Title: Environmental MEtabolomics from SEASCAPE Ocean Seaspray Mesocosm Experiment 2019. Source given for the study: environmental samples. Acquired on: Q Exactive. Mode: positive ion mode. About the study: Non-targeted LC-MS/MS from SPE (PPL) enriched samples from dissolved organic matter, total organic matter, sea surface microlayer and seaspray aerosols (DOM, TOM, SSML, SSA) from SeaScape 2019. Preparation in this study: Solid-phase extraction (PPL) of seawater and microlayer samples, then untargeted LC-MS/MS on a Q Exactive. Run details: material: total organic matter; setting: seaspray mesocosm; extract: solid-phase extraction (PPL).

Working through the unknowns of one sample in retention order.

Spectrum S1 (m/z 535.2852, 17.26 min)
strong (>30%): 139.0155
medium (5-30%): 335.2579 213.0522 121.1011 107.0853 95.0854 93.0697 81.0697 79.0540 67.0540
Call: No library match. Tentative formulas, best first: C26H48O7PS+ (100% of fragment height). Fragments with one fitting formula: 121.1011 C9H13+, 107.0853 C8H11+, 95.0854 C7H11+, 93.0697 C7H9+, 81.0697 C6H9+, 79.0540 C6H7+, 67.0540 C5H7+.

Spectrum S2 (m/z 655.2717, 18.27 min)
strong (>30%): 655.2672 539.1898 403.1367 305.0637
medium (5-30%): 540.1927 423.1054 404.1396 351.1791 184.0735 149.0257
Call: Ion C33H44NaO12+, likely [M+Na]+ of C33H44O12; structure open. This scan alone may not settle the call.
Peak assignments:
  655.2672: C33H44NaO12+ precursor
  539.1898: C27H32NaO10+
  423.1054: C21H20NaO8+
  403.1367: C19H24NaO8+
  351.1791: C19H27O6+
  305.0637: C13H14NaO7+

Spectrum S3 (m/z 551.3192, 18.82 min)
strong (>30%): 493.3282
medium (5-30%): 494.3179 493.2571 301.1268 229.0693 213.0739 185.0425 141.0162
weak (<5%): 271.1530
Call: Ion formula C28H48NaO9+; adduct and structure open. This scan alone may not settle the call.

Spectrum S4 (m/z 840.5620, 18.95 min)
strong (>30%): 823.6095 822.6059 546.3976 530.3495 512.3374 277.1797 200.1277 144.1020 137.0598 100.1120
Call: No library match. Formula: undetermined. Fragments with one fitting formula: 144.1020 C7H14NO2+, 137.0598 C8H9O2+, 100.1120 C6H14N+.

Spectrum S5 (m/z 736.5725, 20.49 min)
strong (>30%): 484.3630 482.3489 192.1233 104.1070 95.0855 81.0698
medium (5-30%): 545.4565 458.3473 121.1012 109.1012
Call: Best ion formula, uncertain: C43H78NO8+.
Peak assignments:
  545.4565: C35H61O4+
  484.3630: C27H50NO6+
  482.3489: C27H48NO6+
  458.3473: C25H48NO6+
  192.1233: C8H18NO4+
  121.1012: C9H13+
  109.1012: C8H13+
  95.0855: C7H11+
  81.0698: C6H9+

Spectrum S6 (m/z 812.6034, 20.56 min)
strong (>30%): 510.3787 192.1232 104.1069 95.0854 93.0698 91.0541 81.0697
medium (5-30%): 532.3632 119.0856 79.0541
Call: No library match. Formula: undetermined. Fragments with one fitting formula: 119.0856 C9H11+, 104.1069 C5H14NO+, 95.0854 C7H11+, 93.0698 C7H9+, 91.0541 C7H7+, 81.0697 C6H9+, 79.0541 C6H7+.

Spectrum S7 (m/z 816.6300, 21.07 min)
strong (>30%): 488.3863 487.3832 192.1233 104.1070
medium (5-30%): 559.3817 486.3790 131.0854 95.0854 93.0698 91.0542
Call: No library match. Formula: undetermined. Fragments with one fitting formula: 131.0854 C10H11+, 104.1070 C5H14NO+, 95.0854 C7H11+, 93.0698 C7H9+, 91.0542 C7H7+.

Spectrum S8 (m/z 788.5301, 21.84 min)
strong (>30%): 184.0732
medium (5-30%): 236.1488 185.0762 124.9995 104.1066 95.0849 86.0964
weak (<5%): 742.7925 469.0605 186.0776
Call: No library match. Formula: undetermined. Fragments with one fitting formula: 104.1066 C5H14NO+, 95.0849 C7H11+, 86.0964 C5H12N+.
